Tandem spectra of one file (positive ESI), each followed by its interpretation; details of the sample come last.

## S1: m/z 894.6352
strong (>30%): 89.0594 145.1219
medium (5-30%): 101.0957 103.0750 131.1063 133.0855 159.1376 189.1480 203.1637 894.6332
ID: Tentative composition C43H92NO17+. Estimated probability 0.57. Retention time: 9.4 min. Energy setting: 35.
Fragment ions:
- 89.0594 = C4H9O2+
- 101.0957 = C6H13O+
- 103.0750 = C5H11O2+
- 131.1063 = C7H15O2+
- 133.0855 = C6H13O3+
- 145.1219 = C8H17O2+
- 159.1376 = C9H19O2+
- 189.1480 = C10H21O3+
- 203.1637 = C11H23O3+
- 894.6332 = C43H92NO17+ (precursor)

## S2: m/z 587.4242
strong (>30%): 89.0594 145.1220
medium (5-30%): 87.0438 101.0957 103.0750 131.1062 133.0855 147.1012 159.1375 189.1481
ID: Likely multiply charged ion. Another ion of the same compound would help confirm this. Estimated probability 0.90. Retention time: 9.8 min. Energy setting: 35.

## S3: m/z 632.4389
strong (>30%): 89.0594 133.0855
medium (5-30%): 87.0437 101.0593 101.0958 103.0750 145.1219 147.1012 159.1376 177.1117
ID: By mass alone: 159.1376 C9H19O2+, 147.1012 C7H15O3+, 145.1219 C8H17O2+, 133.0855 C6H13O3+, 103.0750 C5H11O2+, 101.0958 C6H13O+, 101.0593 C5H9O2+, 89.0594 C4H9O2+, 87.0437 C4H7O2+. Possible markers: 133.0855 (polyethylene glycol unit), 89.0594 (polyethylene glycol unit). No confident formula. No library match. Retention time: 9.3 min. Energy setting: 35.

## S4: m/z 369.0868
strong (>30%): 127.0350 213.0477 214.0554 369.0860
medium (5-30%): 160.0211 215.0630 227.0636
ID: Tentative formulas, best first: C20H15F2N2OS+ (score 0.55, explains 98%). The first would be C20H14F2N2OS as [M+H]+. If C20H15F2N2OS+: peaks explained: 215.0630 C12H11N2S+, 160.0211 C9H6NS+, 127.0350 C7H5F2+. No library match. Retention time: 9.4 min. Energy setting: 35.

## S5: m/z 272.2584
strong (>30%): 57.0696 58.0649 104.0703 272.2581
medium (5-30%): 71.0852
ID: [M+H]+ of C16H33NO2; probably 2-(Dodecyldimethylammonio)acetate, CCCCCCCCCCCC[N+](C)(C)CC(=O)[O-] or a near isomer. Estimated probability 0.82. Retention time: 9.0 min. Energy setting: 35.
Fragment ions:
- 57.0696 = C4H9+
- 58.0649 = C3H8N+
- 71.0852 = C5H11+
- 104.0703 = C4H10NO2+
- 272.2581 = C16H34NO2+ (precursor)
Structure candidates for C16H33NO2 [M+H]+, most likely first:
- 2-(Dodecyldimethylammonio)acetate, CCCCCCCCCCCC[N+](C)(C)CC(=O)[O-] 0.82
- something else 0.18

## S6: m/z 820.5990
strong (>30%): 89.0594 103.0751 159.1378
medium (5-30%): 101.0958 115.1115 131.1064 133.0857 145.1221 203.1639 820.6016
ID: Tentative composition C40H86NO15+. Estimated probability 0.58. Retention time: 9.8 min. Energy setting: 35.
Fragment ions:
- 89.0594 = C4H9O2+
- 101.0958 = C6H13O+
- 103.0751 = C5H11O2+
- 115.1115 = C7H15O+
- 131.1064 = C7H15O2+
- 133.0857 = C6H13O3+
- 145.1221 = C8H17O2+
- 159.1378 = C9H19O2+
- 203.1639 = C11H23O3+
- 820.6016 = C40H86NO15+ (precursor)

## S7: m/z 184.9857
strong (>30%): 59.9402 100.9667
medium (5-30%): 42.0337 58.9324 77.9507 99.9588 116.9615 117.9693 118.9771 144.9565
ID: Likely inorganic or metal-containing ion. Estimated probability 0.80. Retention time: 9.6 min. Energy setting: 35.

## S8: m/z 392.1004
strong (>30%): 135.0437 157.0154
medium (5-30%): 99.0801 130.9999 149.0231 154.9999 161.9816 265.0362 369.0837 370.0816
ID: By mass alone: 99.0801 C6H11O+. Tentative formulas, best first: C18H19ClN3O5+ (score 0.09, explains 84%). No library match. Retention time: 9.4 min. Energy setting: 35.

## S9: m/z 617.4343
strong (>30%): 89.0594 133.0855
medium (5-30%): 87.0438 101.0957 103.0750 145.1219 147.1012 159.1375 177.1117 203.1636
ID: Likely multiply charged ion. Another ion of the same compound would help confirm this. Estimated probability 0.90. The spectrum may be mixed. Retention time: 9.5 min. Energy setting: 35.

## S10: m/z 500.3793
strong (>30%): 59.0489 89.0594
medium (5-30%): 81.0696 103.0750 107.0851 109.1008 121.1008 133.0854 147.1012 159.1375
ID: Likely formula C24H50O9 ([M+NH4]+, ion C24H54NO9+). Likely class: Organooxygen compounds. Estimated probability 0.88. Retention time: 9.1 min. Energy setting: 35.
Fragment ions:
- 59.0489 = C3H7O+
- 81.0696 = C6H9+
- 89.0594 = C4H9O2+
- 103.0750 = C5H11O2+
- 107.0851 = C8H11+
- 109.1008 = C8H13+
- 121.1008 = C9H13+
- 133.0854 = C6H13O3+
- 147.1012 = C7H15O3+
- 159.1375 = C9H19O2+

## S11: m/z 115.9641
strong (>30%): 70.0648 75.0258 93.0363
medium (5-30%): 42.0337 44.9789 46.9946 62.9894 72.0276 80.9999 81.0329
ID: No confident formula. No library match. The spectrum may be mixed. Retention time: 8.6 min. Energy setting: 35.

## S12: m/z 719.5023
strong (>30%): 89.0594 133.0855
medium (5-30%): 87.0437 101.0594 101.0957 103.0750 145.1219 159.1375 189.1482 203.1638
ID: Likely multiply charged ion. Another ion of the same compound would help confirm this. Estimated probability 0.90. The spectrum may be mixed. Retention time: 9.6 min. Energy setting: 35.

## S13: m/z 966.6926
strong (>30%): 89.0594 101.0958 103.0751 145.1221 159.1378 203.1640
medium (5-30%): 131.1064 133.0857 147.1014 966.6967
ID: Tentative composition C47H100NO18+. The call may need more than this one scan. Estimated probability 0.80. Retention time: 9.8 min. Energy setting: 35.
Fragment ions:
- 89.0594 = C4H9O2+
- 101.0958 = C6H13O+
- 103.0751 = C5H11O2+
- 131.1064 = C7H15O2+
- 133.0857 = C6H13O3+
- 145.1221 = C8H17O2+
- 147.1014 = C7H15O3+
- 159.1378 = C9H19O2+
- 203.1640 = C11H23O3+
- 966.6967 = C47H100NO18+ (precursor)
Structure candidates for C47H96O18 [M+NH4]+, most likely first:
- CCCCCCCCCCCCCOCCOCCOCCOCCOCCOCCOCCOCCOCCOCCOCCOCCOCCOCCOCCOCCOCCO 0.21
- CC(C)CCCCCCCCCCOCCOCCOCCOCCOCCOCCOCCOCCOCCOCCOCCOCCOCCOCCOCCOCCOCCO 0.08
- something else 0.71

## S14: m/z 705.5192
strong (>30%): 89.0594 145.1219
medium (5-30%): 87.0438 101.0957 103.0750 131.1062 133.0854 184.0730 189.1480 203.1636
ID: Likely formula C34H70O13 ([M+NH4]+, ion C34H74NO13+). The selected precursor is its M+1 isotope peak. Estimated probability 0.87. The spectrum may be mixed. Retention time: 9.3 min. Energy setting: 35.

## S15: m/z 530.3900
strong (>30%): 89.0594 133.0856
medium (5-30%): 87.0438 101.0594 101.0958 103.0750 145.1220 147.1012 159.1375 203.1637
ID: Likely formula C25H52O10 ([M+NH4]+, ion C25H56NO10+). Estimated probability 0.80. The spectrum may be mixed. Retention time: 8.7 min. Energy setting: 35.
Fragment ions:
- 87.0438 = C4H7O2+
- 89.0594 = C4H9O2+
- 101.0594 = C5H9O2+
- 101.0958 = C6H13O+
- 103.0750 = C5H11O2+
- 133.0856 = C6H13O3+
- 145.1220 = C8H17O2+
- 147.1012 = C7H15O3+
- 159.1375 = C9H19O2+
- 203.1637 = C11H23O3+
Structure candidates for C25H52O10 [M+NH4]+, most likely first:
- CCCCOCCOCCOCCOCCOCCOCCOCCOCCOCCOC(C)C 0.07
- CCCCOCCOCCOCCOCCOCCOCCOCCOCCOCCOCCC (in silico) 0.03
- something else 0.90

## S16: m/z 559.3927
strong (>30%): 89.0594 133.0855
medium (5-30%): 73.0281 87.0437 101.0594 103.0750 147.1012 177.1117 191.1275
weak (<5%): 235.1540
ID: By mass alone: 147.1012 C7H15O3+, 133.0855 C6H13O3+, 103.0750 C5H11O2+, 101.0594 C5H9O2+, 89.0594 C4H9O2+, 87.0437 C4H7O2+, 73.0281 C3H5O2+. Possible markers: 133.0855 (polyethylene glycol unit), 89.0594 (polyethylene glycol unit). No confident formula. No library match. The spectrum may be mixed. Retention time: 8.9 min. Energy setting: 35.

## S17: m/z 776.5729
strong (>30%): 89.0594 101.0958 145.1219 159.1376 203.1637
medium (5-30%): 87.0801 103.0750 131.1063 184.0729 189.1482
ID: Tentative composition C38H82NO14+. The call may need more than this one scan. Estimated probability 0.63. Retention time: 9.8 min. Energy setting: 35.
Fragment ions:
- 87.0801 = C5H11O+
- 89.0594 = C4H9O2+
- 101.0958 = C6H13O+
- 103.0750 = C5H11O2+
- 131.1063 = C7H15O2+
- 145.1219 = C8H17O2+
- 159.1376 = C9H19O2+
- 184.0729 = C9H12O4+•
- 189.1482 = C10H21O3+
- 203.1637 = C11H23O3+

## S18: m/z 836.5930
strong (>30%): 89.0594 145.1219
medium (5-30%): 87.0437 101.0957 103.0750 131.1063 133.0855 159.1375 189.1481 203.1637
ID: Likely formula C40H82O16 ([M+NH4]+, ion C40H86NO16+). Estimated probability 0.80. Retention time: 9.3 min. Energy setting: 35.
Fragment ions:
- 87.0437 = C4H7O2+
- 89.0594 = C4H9O2+
- 101.0957 = C6H13O+
- 103.0750 = C5H11O2+
- 131.1063 = C7H15O2+
- 133.0855 = C6H13O3+
- 145.1219 = C8H17O2+
- 159.1375 = C9H19O2+
- 189.1481 = C10H21O3+
- 203.1637 = C11H23O3+

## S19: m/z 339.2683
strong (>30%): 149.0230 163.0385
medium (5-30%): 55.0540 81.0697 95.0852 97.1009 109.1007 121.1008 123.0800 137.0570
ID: Ion formula C24H35O+; adduct and structure open. This scan alone may not settle the call. Estimated probability 0.97. Retention time: 8.9 min. Energy setting: 35.
Fragment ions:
- 55.0540 = C4H7+
- 81.0697 = C6H9+
- 95.0852 = C7H11+
- 97.1009 = C7H13+
- 109.1007 = C8H13+
- 121.1008 = C9H13+
- 123.0800 = C8H11O+

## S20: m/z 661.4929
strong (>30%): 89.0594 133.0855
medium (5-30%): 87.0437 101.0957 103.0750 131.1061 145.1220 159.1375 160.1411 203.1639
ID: Likely formula C32H66O12 ([M+NH4]+, ion C32H70NO12+). Likely class: Organooxygen compounds. The selected precursor is its M+1 isotope peak. Estimated probability 0.85. The spectrum may be mixed. Retention time: 9.4 min. Energy setting: 35.

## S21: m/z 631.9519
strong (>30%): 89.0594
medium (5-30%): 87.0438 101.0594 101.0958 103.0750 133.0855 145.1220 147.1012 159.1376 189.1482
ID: By mass alone: 159.1376 C9H19O2+, 147.1012 C7H15O3+, 145.1220 C8H17O2+, 133.0855 C6H13O3+, 103.0750 C5H11O2+, 101.0958 C6H13O+, 101.0594 C5H9O2+, 89.0594 C4H9O2+, 87.0438 C4H7O2+. Possible markers: 133.0855 (polyethylene glycol unit), 89.0594 (polyethylene glycol unit). No confident formula. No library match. The spectrum may be mixed. Retention time: 9.8 min. Energy setting: 35.

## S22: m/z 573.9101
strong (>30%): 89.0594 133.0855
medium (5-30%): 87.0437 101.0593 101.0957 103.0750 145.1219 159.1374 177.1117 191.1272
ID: By mass alone: 159.1374 C9H19O2+, 145.1219 C8H17O2+, 133.0855 C6H13O3+, 103.0750 C5H11O2+, 101.0957 C6H13O+, 101.0593 C5H9O2+, 89.0594 C4H9O2+, 87.0437 C4H7O2+. Possible markers: 133.0855 (polyethylene glycol unit), 89.0594 (polyethylene glycol unit). No confident formula. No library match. The spectrum may be mixed. Retention time: 9.5 min. Energy setting: 35.

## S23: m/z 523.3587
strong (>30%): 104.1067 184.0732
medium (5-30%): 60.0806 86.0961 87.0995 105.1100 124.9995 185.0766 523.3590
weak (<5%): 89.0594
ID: Ion formula C26H53NO7P+; adduct and structure open. The selected precursor is its M+1 isotope peak. Estimated probability 0.98. Retention time: 9.0 min. Energy setting: 35.

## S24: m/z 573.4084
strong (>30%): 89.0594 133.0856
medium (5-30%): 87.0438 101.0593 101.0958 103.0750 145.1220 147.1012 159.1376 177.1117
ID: Likely multiply charged ion. Another ion of the same compound would help confirm this. Estimated probability 0.90. The spectrum may be mixed. Retention time: 9.5 min. Energy setting: 35.

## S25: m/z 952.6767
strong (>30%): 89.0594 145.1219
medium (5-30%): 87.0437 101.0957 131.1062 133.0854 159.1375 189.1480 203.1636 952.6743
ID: By mass alone: 159.1375 C9H19O2+, 145.1219 C8H17O2+, 133.0854 C6H13O3+, 131.1062 C7H15O2+, 101.0957 C6H13O+, 89.0594 C4H9O2+, 87.0437 C4H7O2+. Possible markers: 133.0854 (polyethylene glycol unit), 89.0594 (polyethylene glycol unit). No confident formula. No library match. Retention time: 9.6 min. Energy setting: 35.

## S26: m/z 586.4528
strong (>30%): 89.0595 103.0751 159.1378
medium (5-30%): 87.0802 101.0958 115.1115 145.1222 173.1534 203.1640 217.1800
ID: Likely formula C29H60O10 ([M+NH4]+, ion C29H64NO10+). Likely class: Organooxygen compounds. Estimated probability 0.80. Retention time: 9.8 min. Energy setting: 35.
Fragment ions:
- 87.0802 = C5H11O+
- 89.0595 = C4H9O2+
- 101.0958 = C6H13O+
- 103.0751 = C5H11O2+
- 115.1115 = C7H15O+
- 145.1222 = C8H17O2+
- 159.1378 = C9H19O2+
- 173.1534 = C10H21O2+
- 203.1640 = C11H23O3+
- 217.1800 = C12H25O3+
Structure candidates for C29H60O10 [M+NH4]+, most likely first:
- CCCCOCC(C)OCC(C)OCC(C)OCC(C)OCC(C)OCC(C)OCC(C)OCCOCCO (in silico) 0.07
- CCCCCCOCCOCCOCCOCCOCCOCCOCCOCCOCCOCC(C)CC 0.03
- something else 0.90

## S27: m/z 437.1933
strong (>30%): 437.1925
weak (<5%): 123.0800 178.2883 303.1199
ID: [M+Na]+ of C24H30O6; probably Dimethyldibenzylidene sorbitol, Cc1ccc(C2OC3COC(c4ccc(C)c(C)c4)OC3C(C(O)CO)O2)cc1C or a near isomer. This scan alone may not settle the call. Estimated probability 0.72. Retention time: 9.2 min. Energy setting: 35.
Fragment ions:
- 123.0800 = C8H11O+
- 303.1199 = C15H20NaO5+
- 437.1925 = C24H30NaO6+ (precursor)
Structure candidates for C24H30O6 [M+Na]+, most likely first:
- Dimethyldibenzylidene sorbitol, Cc1ccc(C2OC3COC(c4ccc(C)c(C)c4)OC3C(C(O)CO)O2)cc1C 0.28
- CCc1ccc(C2OC3COC(c4ccc(CC)cc4)OC3C(C(O)CO)O2)cc1 0.14
- Cc1ccc(C2OC3COC(c4ccc(C)cc4C)OC3C(C(O)CO)O2)c(C)c1 0.04
- something else 0.54

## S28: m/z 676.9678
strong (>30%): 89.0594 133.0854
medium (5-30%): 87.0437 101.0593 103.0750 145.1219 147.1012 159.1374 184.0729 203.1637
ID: By mass alone: 159.1374 C9H19O2+, 147.1012 C7H15O3+, 145.1219 C8H17O2+, 133.0854 C6H13O3+, 103.0750 C5H11O2+, 101.0593 C5H9O2+, 89.0594 C4H9O2+, 87.0437 C4H7O2+. Possible markers: 133.0854 (polyethylene glycol unit), 89.0594 (polyethylene glycol unit). No confident formula. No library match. The spectrum may be mixed. Retention time: 8.9 min. Energy setting: 35.

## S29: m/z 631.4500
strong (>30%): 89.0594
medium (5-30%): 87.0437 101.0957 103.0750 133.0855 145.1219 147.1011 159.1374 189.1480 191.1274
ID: Likely multiply charged ion. Another ion of the same compound would help confirm this. Estimated probability 0.90. The spectrum may be mixed. Retention time: 9.7 min. Energy setting: 35.

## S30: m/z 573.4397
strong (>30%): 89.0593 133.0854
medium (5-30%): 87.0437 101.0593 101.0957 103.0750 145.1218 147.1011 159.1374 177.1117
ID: Likely formula C28H58O10 ([M+NH4]+, ion C28H62NO10+). The selected precursor is its M+1 isotope peak. Estimated probability 0.75. The spectrum may be mixed. Retention time: 9.5 min. Energy setting: 35.

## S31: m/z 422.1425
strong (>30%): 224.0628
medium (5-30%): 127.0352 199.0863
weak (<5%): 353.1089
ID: [M+H]+ of C22H17F2N5O2; a weak lead is CC(c1cc(-c2ccc(C#N)cc2)no1)C(O)(Cn1cncn1)c1ccc(F)cc1F or something close to it. Likely class: Benzene and substituted derivatives. Estimated probability 0.52. Retention time: 9.1 min. Energy setting: 35.
Fragment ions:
- 127.0352 = C7H5F2+
- 224.0628 = C10H8F2N3O+
- 353.1089 = C20H15F2N2O2+ (loss of C2H3N3)
Structure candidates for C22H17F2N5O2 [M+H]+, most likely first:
- CC(c1cc(-c2ccc(C#N)cc2)no1)C(O)(Cn1cncn1)c1ccc(F)cc1F 0.17
- CC(c1nc(-c2ccc(C#N)cc2)co1)C(O)(Cn1cncn1)c1ccc(F)cc1F (in silico) 0.11
- something else 0.72

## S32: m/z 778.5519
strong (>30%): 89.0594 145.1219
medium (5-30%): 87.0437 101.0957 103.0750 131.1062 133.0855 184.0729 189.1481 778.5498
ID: By mass alone: 145.1219 C8H17O2+, 133.0855 C6H13O3+, 131.1062 C7H15O2+, 103.0750 C5H11O2+, 101.0957 C6H13O+, 89.0594 C4H9O2+, 87.0437 C4H7O2+. Possible markers: 133.0855 (polyethylene glycol unit), 89.0594 (polyethylene glycol unit). No confident formula. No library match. Retention time: 9.1 min. Energy setting: 35.

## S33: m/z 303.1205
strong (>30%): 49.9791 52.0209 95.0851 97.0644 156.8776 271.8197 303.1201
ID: Ion formula C15H20NaO5+; adduct and structure open. Another ion of the same compound would help confirm this. Retention time: 8.6 min. Energy setting: 35.

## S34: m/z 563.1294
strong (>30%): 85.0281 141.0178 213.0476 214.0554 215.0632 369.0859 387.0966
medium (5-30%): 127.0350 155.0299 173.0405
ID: Neutral losses: C6H8O6 to 387.0966. By mass alone: 141.0178 C6H5O4+, 85.0281 C4H5O2+. No confident formula. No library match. Retention time: 8.7 min. Energy setting: 35.

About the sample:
Organism: Homo sapiens
Acquired on: Thermo Orbitrap Fusion Lumos Tribrid
Treatment: CD19 CAR T cell therapy
Material: bone marrow serum
Time: day 28 after CAR T infusion
Clinical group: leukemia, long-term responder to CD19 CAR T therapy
Method: reversed-phase positive
Run details: outcome: Long-term responders
Dataset: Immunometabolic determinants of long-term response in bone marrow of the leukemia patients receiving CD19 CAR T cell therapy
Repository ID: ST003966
